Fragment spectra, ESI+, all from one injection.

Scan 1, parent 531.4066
'123.0111': 0.08 (C3H7O3S+)
'105.0004': 1.00 (C3H5O2S+)
'97.1011': 0.06 (C7H13+)
'85.1012': 0.18 (C6H13+)
'73.0285': 0.20 (C3H5O2+)
'71.0857': 0.30 (C5H11+)
'69.0701': 0.05 (C5H9+)
'57.0703': 0.25 (C4H9+)
What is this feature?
[M+H]+ of C30H58O5S; probably CCCCCCCCCCCCOC(=O)CCSCCC(=O)OCCCCCCC(O)CCCCC or a near isomer. Confidence 0.86. Retention time: 586 s.
Chance of each structure for C30H58O5S [M+H]+: Didodecyl 3,3'-sulphinylbispropionate, CCCCCCCCCCCCOC(=O)CC[S+]([O-])CCC(=O)OCCCCCCCCCCCC 30%; CCCCCCCCCCCCOC(=O)CCSCCC(=O)OCCCCCCC(O)CCCCC 5%; CCCCCCCCCCCCOC(=O)CCSCC(O)C(=O)OCCCCCCCCCCCC 4%; CC(C)CCCCCCCCCOC(=O)CC[S+]([O-])CCC(=O)OCCCCCCCCCC(C)C (in silico) 3%; CCCCCCCCCCCCOC(=O)CCSCCC(=O)OCCCCCCCCCCCCO (in silico) 3%; none of these 55%

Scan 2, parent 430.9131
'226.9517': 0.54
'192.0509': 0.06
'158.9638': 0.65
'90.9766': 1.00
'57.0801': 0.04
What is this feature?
Likely salt cluster ion: C6H6O12Na7+. Confidence 0.84. Retention time: 609 s.

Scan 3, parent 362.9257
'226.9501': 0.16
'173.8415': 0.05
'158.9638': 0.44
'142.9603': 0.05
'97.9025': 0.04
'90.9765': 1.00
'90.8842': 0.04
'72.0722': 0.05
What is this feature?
Likely salt cluster ion: C5H5O10Na6+. Confidence 0.94. Retention time: 624 s.

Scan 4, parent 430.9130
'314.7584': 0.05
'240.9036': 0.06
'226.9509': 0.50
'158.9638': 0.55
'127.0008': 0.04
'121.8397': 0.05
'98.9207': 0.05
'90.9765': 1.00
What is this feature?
Likely salt cluster ion: C6H6O12Na7+. Confidence 0.84. Retention time: 631 s.

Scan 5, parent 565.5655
'327.3371': 0.23 (C20H43N2O+)
'310.3102': 0.87 (C20H40NO+)
'309.3260': 0.25 (C20H41N2+)
'299.3056': 0.23 (C18H39N2O+)
'282.2787': 1.00 (C18H36NO+)
'281.2952': 0.25 (C18H37N2+)
Which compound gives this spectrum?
[M+H]+ of C36H72N2O2; probably N-[2-(hexadecanoylamino)ethyl]octadecanamide, CCCCCCCCCCCCCCCCCC(=O)NCCNC(=O)CCCCCCCCCCCCCCC or a near isomer. Confidence 0.73. Retention time: 636 s.
Chance of each structure for C36H72N2O2 [M+H]+: N-[2-(hexadecanoylamino)ethyl]octadecanamide, CCCCCCCCCCCCCCCCCC(=O)NCCNC(=O)CCCCCCCCCCCCCCC 73%; none of these 27%

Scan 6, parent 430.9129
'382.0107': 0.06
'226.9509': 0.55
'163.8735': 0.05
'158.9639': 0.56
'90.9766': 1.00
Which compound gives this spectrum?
Likely salt cluster ion: C6H6O12Na7+. Confidence 0.84. Retention time: 655 s.

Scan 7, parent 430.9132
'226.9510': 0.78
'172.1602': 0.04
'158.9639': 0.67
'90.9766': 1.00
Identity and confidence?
Likely inorganic or metal-containing ion. Confidence 0.80. Retention time: 677 s.

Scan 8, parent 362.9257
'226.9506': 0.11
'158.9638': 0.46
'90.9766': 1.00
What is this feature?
Likely salt cluster ion: C5H5O10Na6+. Confidence 0.94. Retention time: 679 s.

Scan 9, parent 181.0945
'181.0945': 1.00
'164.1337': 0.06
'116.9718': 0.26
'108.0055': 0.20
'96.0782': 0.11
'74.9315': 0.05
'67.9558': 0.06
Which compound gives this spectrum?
The ion is C7H14N2NaO2+. A better scan would help confirm this. Retention time: 698 s.

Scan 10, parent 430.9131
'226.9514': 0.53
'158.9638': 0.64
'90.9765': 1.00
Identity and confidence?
Likely salt cluster ion: C6H6O12Na7+. Confidence 0.84. Retention time: 700 s.

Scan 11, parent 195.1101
'195.1100': 1.00 (precursor)
'177.9269': 0.05
'110.0938': 0.18 (C5H13NNa+ (C3H3NO2 lost))
'108.0056': 0.20 (C3H3NNaO2+ (C5H13N lost))
'98.9143': 0.06
'52.0563': 0.04
'51.9681': 0.05
Which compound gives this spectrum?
Likely formula C8H16N2O2 ([M+Na]+, ion C8H16N2NaO2+). Confidence 0.77. Retention time: 702 s.

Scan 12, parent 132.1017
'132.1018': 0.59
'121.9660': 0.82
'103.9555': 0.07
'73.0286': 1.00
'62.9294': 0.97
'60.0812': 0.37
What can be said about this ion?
Likely formula C6H14NO2 ([M]+, ion C6H14NO2+). Retention time: 705 s.

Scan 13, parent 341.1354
'341.1355': 1.00 (precursor)
'323.1219': 0.03
'257.1302': 0.04
'257.1030': 0.76 (C13H13N4O2+ (C3H4N2O lost))
'135.0665': 0.31 (C6H7N4+)
What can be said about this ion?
Likely formula C16H16N6O3 ([M+H]+, ion C16H17N6O3+). Confidence 0.73. Retention time: 707 s.
Chance of each structure for C16H16N6O3 [M+H]+: clathridimine, CN1C(=N)NC(=Nc2nc(Cc3ccc4c(c3)OCO4)cn2C)C1=O 13%; Cc1noc(CNc2ncc(Cc3ccc4c(c3)OCO4)c(N)n2)n1 (in silico) 5%; none of these 82%

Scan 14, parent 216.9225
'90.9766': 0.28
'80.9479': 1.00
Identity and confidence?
Likely salt cluster ion: C2H2O4ClNa4+. Confidence 0.97. Retention time: 707 s.

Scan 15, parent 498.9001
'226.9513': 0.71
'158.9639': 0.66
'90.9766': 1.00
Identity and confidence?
Likely salt cluster ion: C7H3O10F6Na6+. Confidence 0.96. Retention time: 710 s.

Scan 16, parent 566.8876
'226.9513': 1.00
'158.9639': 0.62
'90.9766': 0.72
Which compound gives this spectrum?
Likely inorganic or metal-containing ion. Confidence 0.80. Retention time: 711 s.

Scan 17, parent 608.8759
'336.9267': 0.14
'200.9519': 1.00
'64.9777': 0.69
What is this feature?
Likely inorganic or metal-containing ion. Confidence 0.80. Retention time: 711 s.

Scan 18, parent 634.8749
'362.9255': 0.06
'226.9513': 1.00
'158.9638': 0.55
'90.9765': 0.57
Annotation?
Likely inorganic or metal-containing ion. Confidence 0.80. Retention time: 712 s.

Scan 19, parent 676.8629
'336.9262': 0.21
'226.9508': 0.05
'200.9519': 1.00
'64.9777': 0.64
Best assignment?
Likely inorganic or metal-containing ion. Confidence 0.80. Retention time: 713 s.

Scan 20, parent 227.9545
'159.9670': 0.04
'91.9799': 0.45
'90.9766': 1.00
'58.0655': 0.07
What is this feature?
Likely inorganic or metal-containing ion. Confidence 0.80. Retention time: 714 s.

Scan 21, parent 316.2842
'316.2841': 0.98 (precursor)
'256.2634': 0.66 (C16H34NO+ (C2H4O2 lost))
'230.2469': 0.08 (C14H32NO+ (C4H6O2 lost))
'215.9001': 0.06
'102.0910': 0.08 (C5H12NO+)
'88.0757': 0.13 (C4H10NO+)
'87.0441': 1.00 (C4H7O2+)
What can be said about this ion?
Tentatively 2-[dodecyl(2-hydroxyethyl)amino]ethyl acetate, CCCCCCCCCCCCN(CCO)CCOC(C)=O or a related isomer (C18H37NO3, [M+H]+). Confidence 0.51. Retention time: 715 s.
Chance of each structure for C18H37NO3 [M+H]+: 2-[dodecyl(2-hydroxyethyl)amino]ethyl acetate, CCCCCCCCCCCCN(CCO)CCOC(C)=O 36%; none of these 64%

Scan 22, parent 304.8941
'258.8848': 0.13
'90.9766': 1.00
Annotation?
Likely inorganic or metal-containing ion. Confidence 0.80. Retention time: 716 s.

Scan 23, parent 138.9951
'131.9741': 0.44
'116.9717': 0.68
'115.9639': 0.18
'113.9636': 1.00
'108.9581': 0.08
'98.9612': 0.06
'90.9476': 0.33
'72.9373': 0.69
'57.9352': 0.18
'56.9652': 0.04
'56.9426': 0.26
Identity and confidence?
Likely inorganic or metal-containing ion. Confidence 0.80. Retention time: 717 s.

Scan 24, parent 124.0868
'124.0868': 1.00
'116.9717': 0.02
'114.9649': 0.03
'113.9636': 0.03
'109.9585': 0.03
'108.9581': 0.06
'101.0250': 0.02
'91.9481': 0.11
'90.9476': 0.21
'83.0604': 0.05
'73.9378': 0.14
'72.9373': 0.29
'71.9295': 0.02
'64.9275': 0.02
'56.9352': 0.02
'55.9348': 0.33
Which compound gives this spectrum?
Likely inorganic or metal-containing ion. Confidence 0.80. Retention time: 717 s.

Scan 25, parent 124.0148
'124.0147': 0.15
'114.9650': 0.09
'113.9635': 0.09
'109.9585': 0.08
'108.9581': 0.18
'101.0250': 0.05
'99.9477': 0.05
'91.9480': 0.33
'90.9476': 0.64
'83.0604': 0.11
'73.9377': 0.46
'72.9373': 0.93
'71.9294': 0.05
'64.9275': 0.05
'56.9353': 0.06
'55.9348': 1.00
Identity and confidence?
Likely inorganic or metal-containing ion. Confidence 0.80. Retention time: 717 s.

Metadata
Instrument: Q Exactive
Method: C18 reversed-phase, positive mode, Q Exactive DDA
Run type: blank
Data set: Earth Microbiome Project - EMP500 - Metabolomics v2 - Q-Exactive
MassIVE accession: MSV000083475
